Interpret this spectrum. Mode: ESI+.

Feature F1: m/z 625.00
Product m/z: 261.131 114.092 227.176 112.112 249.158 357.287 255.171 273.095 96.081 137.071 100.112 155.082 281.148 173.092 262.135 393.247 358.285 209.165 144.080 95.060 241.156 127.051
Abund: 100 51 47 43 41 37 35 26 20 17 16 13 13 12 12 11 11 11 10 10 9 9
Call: Likely inorganic or metal-containing ion. This scan alone may not settle the call. (p = 0.78). Elutes at 2.8 min.

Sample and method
Source given for the study: cover crops
Sample metadata: method: UPLC T3 column, positive mode, Q-TOF DIA; setting: hydroponic; material: root exudate
Title: CoverCrop RootExudates LCMS/MS DIA
